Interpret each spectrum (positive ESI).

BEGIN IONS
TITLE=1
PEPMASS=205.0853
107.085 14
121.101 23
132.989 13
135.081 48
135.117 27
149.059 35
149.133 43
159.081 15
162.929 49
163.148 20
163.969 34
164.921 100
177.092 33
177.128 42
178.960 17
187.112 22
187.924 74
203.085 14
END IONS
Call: Composition C12H13O3+; not identified further. A better scan would help confirm this. RT = 14.3 min

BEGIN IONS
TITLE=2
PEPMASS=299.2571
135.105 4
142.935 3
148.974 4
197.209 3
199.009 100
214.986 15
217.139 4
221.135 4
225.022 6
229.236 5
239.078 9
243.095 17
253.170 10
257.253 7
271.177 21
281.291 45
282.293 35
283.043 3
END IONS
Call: Ion formula probably C18H35O3+. This ion alone may not settle the call. Some main peaks are unassigned, so the spectrum may be mixed. RT = 14.1 min

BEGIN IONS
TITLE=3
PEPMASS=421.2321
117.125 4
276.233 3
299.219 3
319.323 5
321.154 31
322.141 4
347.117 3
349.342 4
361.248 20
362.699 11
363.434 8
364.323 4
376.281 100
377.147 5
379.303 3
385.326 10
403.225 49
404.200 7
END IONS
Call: Ion formula probably C22H33N2O6+. RT = 14.3 min

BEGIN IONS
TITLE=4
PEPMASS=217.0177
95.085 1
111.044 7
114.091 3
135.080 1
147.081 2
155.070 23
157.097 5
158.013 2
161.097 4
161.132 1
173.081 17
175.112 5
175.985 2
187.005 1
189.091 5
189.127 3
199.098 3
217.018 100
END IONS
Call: Fragments with one fitting formula: 111.044 C6H7O2+. RT = 13.9 min

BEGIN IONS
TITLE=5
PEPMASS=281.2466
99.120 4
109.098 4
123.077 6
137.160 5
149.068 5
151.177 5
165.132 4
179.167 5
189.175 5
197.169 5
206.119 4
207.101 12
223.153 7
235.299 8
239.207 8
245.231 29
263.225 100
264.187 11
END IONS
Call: Composition C18H33O2+; not identified further. A better scan would help confirm this. Some main peaks are unassigned, so the spectrum may be mixed. RT = 14.1 min

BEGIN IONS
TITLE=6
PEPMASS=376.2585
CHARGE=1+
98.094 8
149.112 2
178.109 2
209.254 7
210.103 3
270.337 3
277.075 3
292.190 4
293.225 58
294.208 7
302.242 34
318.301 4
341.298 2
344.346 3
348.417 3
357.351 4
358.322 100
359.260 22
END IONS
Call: Ion formula probably C21H34N3O3+. A better scan would help confirm this. RT = 14.2 min

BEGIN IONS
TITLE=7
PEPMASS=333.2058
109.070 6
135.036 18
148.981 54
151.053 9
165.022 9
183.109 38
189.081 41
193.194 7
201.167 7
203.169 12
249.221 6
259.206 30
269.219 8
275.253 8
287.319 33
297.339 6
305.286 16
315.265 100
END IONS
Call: Composition C20H29O4+; not identified further. A better scan would help confirm this. Some main peaks are unassigned, so the spectrum may be mixed. RT = 14.0 min

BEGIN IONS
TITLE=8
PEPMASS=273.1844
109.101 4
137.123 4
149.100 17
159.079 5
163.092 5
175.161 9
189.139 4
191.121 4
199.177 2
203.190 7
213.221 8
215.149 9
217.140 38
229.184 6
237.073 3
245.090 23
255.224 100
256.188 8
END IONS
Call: Ion formula probably C18H25O2+. A better scan would help confirm this. Some main peaks are unassigned, so the spectrum may be mixed. RT = 14.4 min

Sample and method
Source: Homo sapiens
Instrument: LTQ Orbitrap Velos
Preparation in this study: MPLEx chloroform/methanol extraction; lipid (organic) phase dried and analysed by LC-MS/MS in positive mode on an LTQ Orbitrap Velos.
Treatment: icMERS-CoV infection
Time: 0 hours
Method: lipidomics, positive mode
Material: Calu-3 2B4 cells
Project: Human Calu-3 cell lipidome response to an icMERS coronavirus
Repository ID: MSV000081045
